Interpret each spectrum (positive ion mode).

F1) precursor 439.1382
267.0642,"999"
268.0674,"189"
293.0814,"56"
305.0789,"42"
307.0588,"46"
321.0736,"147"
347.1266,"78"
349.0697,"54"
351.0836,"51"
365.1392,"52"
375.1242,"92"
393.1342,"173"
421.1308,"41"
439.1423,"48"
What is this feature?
Ion formula probably C24H23O8+. This scan alone may not settle the call. Estimated probability 0.86. tR 3.6 min.
Annotated peaks: 351.0836: C20H15O6+ (C4H8O2 lost); 349.0697: C20H13O6+ (C4H10O2 lost); 347.1266: C22H19O4+ (C2H4O4 lost); 321.0736: C19H13O5+; 307.0588: C18H11O5+; 305.0789: C19H13O4+; 267.0642: C16H11O4+

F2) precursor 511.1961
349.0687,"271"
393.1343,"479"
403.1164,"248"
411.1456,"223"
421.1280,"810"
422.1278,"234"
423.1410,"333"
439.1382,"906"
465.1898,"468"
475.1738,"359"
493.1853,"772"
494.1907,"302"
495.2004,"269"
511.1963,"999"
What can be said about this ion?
Losses from the precursor: H2O to 493.1853, 2 H2O to 475.1738, CH2O2 to 465.1898. Tentative formulas, best first: C29H27N4O5+ (92% of fragment height). tR 3.6 min.

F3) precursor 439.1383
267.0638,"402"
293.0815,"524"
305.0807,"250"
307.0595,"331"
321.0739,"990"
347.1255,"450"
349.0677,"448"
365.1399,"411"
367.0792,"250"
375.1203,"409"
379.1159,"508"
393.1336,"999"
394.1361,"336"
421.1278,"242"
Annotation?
Ion formula probably C24H23O8+. Estimated probability 0.90. tR 3.7 min.
Annotated peaks: 379.1159: C22H19O6+ (C2H4O2 lost); 375.1203: C23H19O5+ (CH2O2 + H2O lost); 367.0792: C20H15O7+ (C4H8O lost); 349.0677: C20H13O6+ (C4H10O2 lost); 347.1255: C22H19O4+ (C2H4O4 lost); 321.0739: C19H13O5+; 307.0595: C18H11O5+; 267.0638: C16H11O4+

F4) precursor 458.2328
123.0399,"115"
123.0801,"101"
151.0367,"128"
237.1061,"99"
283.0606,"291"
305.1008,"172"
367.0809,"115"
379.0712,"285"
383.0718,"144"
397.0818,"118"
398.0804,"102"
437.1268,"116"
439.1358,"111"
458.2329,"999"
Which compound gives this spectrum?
Small ions: 123.0801 C8H11O+. tR 3.7 min.

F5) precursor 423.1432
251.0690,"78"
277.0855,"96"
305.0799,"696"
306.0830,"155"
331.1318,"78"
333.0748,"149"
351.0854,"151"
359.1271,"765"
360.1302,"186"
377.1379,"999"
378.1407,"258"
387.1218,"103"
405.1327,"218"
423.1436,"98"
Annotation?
Likely formula C24H22O7 ([M+H]+, ion C24H23O7+). Estimated probability 0.83. tR 3.8 min.
Annotated peaks: 423.1436: C24H23O7+ (precursor); 387.1218: C24H19O5+ (2 H2O lost); 359.1271: C23H19O4+ (CH2O2 + H2O lost); 351.0854: C20H15O6+ (C4H8O lost); 333.0748: C20H13O5+ (C4H10O2 lost); 331.1318: C22H19O3+ (C2H4O4 lost); 305.0799: C19H13O4+; 251.0690: C16H11O3+

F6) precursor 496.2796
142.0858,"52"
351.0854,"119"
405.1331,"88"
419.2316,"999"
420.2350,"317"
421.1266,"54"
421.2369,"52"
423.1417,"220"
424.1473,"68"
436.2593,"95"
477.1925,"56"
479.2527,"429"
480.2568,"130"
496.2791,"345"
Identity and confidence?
Ion formula probably C28H38N3O5+. Estimated probability 0.59. tR 3.9 min.
Annotated peaks: 496.2791: C28H38N3O5+ (precursor); 479.2527: C28H35N2O5+ (NH3 lost); 419.2316: C26H31N2O3+ (C2H7NO2 lost); 142.0858: C7H12NO2+

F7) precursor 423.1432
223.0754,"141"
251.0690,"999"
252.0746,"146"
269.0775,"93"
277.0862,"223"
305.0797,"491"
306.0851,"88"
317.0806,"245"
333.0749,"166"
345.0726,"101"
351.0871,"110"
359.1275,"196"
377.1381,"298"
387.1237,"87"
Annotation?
Ion formula probably C24H23O7+. Estimated probability 0.80. tR 3.9 min.
Annotated peaks: 345.0726: C21H13O5+ (C3H10O2 lost); 333.0749: C20H13O5+ (C4H10O2 lost); 305.0797: C19H13O4+; 269.0775: C16H13O4+; 251.0690: C16H11O3+

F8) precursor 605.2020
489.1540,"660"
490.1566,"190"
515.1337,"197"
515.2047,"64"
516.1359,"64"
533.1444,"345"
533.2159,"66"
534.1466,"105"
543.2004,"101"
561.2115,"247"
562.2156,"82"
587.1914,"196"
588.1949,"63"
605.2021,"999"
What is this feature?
Losses from the precursor: CO2 to 561.2115. Tentative formulas, best first: C34H29N4O7+ (96% of fragment height). tR 4.3 min.

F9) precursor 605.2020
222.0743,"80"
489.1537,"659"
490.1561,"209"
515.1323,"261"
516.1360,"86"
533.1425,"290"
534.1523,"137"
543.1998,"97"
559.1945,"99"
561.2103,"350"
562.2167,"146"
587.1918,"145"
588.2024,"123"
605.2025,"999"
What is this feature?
Losses from the precursor: CO2 to 561.2103, CH2O2 to 559.1945. tR 4.4 min.

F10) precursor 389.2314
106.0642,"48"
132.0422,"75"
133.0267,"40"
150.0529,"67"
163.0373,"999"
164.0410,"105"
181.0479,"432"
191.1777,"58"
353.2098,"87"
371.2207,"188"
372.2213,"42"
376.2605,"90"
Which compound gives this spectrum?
Tentatively Mer-NF5003E, CC1CCC2C(C)(C)C(O)CCC2(C)C12Cc1c(O)cc(CO)c(C=O)c1O2 or a related isomer (C23H32O5, [M+H]+). Estimated probability 0.60. tR 4.4 min.
Ranked candidates for C23H32O5 [M+H]+: Mer-NF5003E, CC1CCC2C(C)(C)C(O)CCC2(C)C12Cc1c(O)cc(CO)c(C=O)c1O2 (0.35); Myrothecisin D, CC1CCC2C(=CCC(O)C2(C)C)C1(C)Cc1c(O)cc(CO)c(C=O)c1O (0.19); CC1CCC2C(C)(C)C(O)CCC2(C)C12Cc1c(cc(CO)c(C=O)c1O)O2 (0.13); not listed (0.33)
Annotated peaks: 371.2207: C23H31O4+ (H2O lost); 353.2098: C23H29O3+ (2 H2O lost); 191.1777: C14H23+; 181.0479: C9H9O4+; 163.0373: C9H7O3+; 133.0267: C8H5O2+

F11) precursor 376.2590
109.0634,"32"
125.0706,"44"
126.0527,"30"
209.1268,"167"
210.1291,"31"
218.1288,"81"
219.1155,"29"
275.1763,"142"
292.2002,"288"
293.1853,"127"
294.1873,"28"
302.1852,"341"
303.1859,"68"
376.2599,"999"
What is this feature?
Tentative formulas, best first: C21H34N3O3+ (71% of fragment height); C19H39NO4P+ (75% of fragment height). If right, neutral C21H33N3O3, [M+H]+. If C21H34N3O3+: assigned ions: 292.2002 C16H26N3O2+, 209.1268 C11H17N2O2+, 126.0527 C6H8NO2+, 125.0706 C6H9N2O+, 109.0634 C7H9O+. tR 4.5 min.

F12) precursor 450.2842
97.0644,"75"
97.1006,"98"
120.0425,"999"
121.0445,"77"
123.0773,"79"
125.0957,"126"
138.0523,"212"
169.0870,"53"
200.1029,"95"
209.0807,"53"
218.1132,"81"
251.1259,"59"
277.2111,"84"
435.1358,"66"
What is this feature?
Ion formula probably C25H40NO6+. Estimated probability 0.71. tR 4.5 min.
Annotated peaks: 251.1259: C14H19O4+; 125.0957: C8H13O+; 120.0425: C7H6NO+; 97.1006: C7H13+; 97.0644: C6H9O+

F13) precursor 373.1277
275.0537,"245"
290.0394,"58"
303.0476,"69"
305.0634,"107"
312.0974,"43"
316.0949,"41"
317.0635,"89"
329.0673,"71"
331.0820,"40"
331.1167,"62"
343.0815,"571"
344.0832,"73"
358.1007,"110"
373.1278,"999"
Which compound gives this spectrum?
Likely formula C20H20O7 ([M+H]+, ion C20H21O7+). Estimated probability 0.96. tR 4.7 min.
Annotated peaks: 373.1278: C20H21O7+ (precursor); 358.1007: C19H18O7+•; 331.1167: C18H19O6+ (C2H2O lost); 317.0635: C16H13O7+ (C4H8 lost); 305.0634: C15H13O7+ (C5H8 lost); 303.0476: C15H11O7+ (C5H10 lost); 290.0394: C14H10O7+•; 275.0537: C14H11O6+ (C6H10O lost)

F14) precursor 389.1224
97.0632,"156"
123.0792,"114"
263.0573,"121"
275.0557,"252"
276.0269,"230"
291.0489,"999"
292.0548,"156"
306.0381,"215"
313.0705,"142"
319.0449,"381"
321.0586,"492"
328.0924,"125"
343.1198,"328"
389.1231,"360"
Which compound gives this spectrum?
Ion formula probably C20H21O8+. This scan alone may not settle the call. tR 4.7 min.

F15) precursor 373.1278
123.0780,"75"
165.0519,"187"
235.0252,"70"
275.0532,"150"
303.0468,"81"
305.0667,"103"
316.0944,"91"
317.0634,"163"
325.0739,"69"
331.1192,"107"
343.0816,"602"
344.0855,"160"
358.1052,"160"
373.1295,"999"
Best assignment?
Losses from the precursor: C4H8 to 317.0634. Tentative formulas, best first: C21H17N4O3+ (92% of fragment height). tR 4.7 min.

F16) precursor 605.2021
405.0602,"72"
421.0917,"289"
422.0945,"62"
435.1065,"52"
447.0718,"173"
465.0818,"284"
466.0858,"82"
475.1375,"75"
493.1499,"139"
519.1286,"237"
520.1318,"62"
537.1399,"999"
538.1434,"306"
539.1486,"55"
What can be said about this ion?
Losses from the precursor: C5H8 to 537.1399. Tentative formulas, best first: C34H29N4O7+ (100% of fragment height). tR 4.8 min.

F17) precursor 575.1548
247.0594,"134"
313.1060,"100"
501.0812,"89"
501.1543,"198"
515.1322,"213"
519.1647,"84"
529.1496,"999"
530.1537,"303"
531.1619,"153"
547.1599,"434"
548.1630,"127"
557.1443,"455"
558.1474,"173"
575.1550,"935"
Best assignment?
Losses from the precursor: CO to 547.1599, CO2 to 531.1619, C2H4O2 to 515.1322, C2H2O3 to 501.1543. Tentative formulas, best first: C22H32NaO16+ (93% of fragment height). If right, neutral C22H32O16, [M+Na]+. If C22H32NaO16+: fragment formulas: 557.1443 C22H30NaO15+, 547.1599 C21H32NaO15+, 531.1619 C21H32NaO14+, 529.1496 C21H30NaO14+, 501.0812 C18H22NaO15+, 313.1060 C18H17O5+, 247.0594 C13H11O5+. tR 4.9 min.

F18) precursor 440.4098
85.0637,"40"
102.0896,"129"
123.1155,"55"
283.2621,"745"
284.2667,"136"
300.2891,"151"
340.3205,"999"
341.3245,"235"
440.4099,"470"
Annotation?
Likely formula C27H53NO3 ([M+H]+, ion C27H54NO3+). tR 5.2 min.

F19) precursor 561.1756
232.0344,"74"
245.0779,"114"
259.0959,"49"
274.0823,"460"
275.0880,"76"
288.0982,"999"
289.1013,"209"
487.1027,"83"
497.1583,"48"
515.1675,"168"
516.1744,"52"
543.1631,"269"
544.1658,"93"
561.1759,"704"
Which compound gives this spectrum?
Losses from the precursor: H2O to 543.1631, CH2O2 to 515.1675. Tentative formulas, best first: C22H34NaO15+ (93% of fragment height). tR 5.2 min.

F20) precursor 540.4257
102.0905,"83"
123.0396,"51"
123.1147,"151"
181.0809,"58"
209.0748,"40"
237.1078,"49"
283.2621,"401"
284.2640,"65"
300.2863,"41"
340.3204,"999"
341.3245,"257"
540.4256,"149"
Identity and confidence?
Likely formula C31H57NO6 ([M+H]+, ion C31H58NO6+). Estimated probability 0.78. tR 5.3 min.
Ranked candidates for C31H57NO6 [M+H]+: CCCCCCCCCCCCCCCC(=O)OCCN1C(C)(C)CC(OC(=O)CCC(=O)O)CC1(C)C (in silico) (0.23); not listed (0.77)
Annotated peaks: 540.4256: C31H58NO6+ (precursor); 340.3204: C21H42NO2+; 300.2863: C18H38NO2+; 283.2621: C18H35O2+; 123.1147: C9H15+; 102.0905: C5H12NO+

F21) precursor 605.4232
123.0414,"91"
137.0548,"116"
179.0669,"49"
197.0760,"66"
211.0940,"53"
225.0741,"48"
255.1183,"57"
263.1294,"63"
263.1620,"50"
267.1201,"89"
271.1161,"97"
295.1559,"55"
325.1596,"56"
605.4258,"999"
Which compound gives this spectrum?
Unassigned. tR 5.5 min.

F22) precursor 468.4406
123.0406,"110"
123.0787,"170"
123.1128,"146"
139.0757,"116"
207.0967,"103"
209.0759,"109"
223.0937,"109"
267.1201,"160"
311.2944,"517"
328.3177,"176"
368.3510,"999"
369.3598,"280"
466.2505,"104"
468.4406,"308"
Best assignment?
Ion formula probably C29H58NO3+. tR 5.6 min.

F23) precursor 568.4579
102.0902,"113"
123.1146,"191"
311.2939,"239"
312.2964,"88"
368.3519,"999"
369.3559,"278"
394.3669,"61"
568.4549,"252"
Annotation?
Likely formula C33H61NO6 ([M+H]+, ion C33H62NO6+). tR 5.6 min.

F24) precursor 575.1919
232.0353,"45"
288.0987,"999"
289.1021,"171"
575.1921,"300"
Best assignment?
The ion at 288.0987 would be the monomer if this is a proton-bound dimer. Tentative formulas, best first: C23H36NaO15+ (100% of fragment height). tR 5.7 min.

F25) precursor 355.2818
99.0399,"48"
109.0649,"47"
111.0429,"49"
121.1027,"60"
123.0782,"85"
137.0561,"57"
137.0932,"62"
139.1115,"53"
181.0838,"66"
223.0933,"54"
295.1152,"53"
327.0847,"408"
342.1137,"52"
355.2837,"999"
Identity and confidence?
Ion formula probably C21H39O4+. This scan alone may not settle the call. tR 5.7 min.

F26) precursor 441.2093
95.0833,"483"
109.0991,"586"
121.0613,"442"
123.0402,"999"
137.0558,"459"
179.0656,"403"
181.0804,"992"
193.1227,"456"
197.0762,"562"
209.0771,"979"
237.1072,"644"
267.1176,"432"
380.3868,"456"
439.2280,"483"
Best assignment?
Ion formula probably C20H34NaO9+. This scan alone may not settle the call. Estimated probability 0.73. tR 6.1 min.
Annotated peaks: 267.1176: C12H20NaO5+; 237.1072: C11H18NaO4+; 209.0771: C9H14NaO4+; 197.0762: C8H14NaO4+; 179.0656: C8H12NaO3+; 137.0558: C6H10NaO2+; 121.0613: C6H10NaO+; 109.0991: C8H13+

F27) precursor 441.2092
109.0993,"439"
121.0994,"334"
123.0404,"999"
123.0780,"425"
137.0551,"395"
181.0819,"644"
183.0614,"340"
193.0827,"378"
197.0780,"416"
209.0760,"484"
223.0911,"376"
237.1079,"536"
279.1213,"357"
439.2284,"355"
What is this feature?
Likely formula C20H34O9 ([M+Na]+, ion C20H34NaO9+). This scan alone may not settle the call. Estimated probability 0.72. tR 6.1 min.
Annotated peaks: 237.1079: C11H18NaO4+; 223.0911: C10H16NaO4+; 209.0760: C9H14NaO4+; 183.0614: C7H12NaO4+; 181.0819: C8H14NaO3+; 137.0551: C6H10NaO2+; 123.0780: C6H12NaO+; 121.0994: C9H13+; 109.0993: C8H13+

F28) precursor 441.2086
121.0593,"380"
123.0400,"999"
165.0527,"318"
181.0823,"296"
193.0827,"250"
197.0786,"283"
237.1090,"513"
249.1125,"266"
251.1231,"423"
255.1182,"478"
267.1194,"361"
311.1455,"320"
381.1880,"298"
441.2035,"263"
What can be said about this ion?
Likely formula C20H34O9 ([M+Na]+, ion C20H34NaO9+). This scan alone may not settle the call. Estimated probability 0.81. tR 6.2 min.
Annotated peaks: 381.1880: C20H29O7+ (H5NaO2 lost); 255.1182: C11H20NaO5+; 251.1231: C12H20NaO4+; 197.0786: C10H13O4+; 193.0827: C9H14NaO3+; 181.0823: C8H14NaO3+; 165.0527: C9H9O3+

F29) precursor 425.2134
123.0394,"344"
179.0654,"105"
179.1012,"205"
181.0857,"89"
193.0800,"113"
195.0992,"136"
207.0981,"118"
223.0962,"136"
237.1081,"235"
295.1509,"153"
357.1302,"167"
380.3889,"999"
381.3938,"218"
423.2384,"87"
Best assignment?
Ion formula probably C20H34NaO8+. This scan alone may not settle the call. Much of the strong signal is not assigned to this ion. tR 6.2 min.

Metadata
Sample origin: Pseudogymnoascus pannorum
Mass spectrometer: impact HD
Preparation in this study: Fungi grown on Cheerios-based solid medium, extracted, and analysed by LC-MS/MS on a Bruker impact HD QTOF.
Sample: medium: Cheerios-based medium; material: fungal culture extract
Project: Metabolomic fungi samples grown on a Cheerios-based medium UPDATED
Tags: Metabolomic, fungi, Microbes, Cheerios
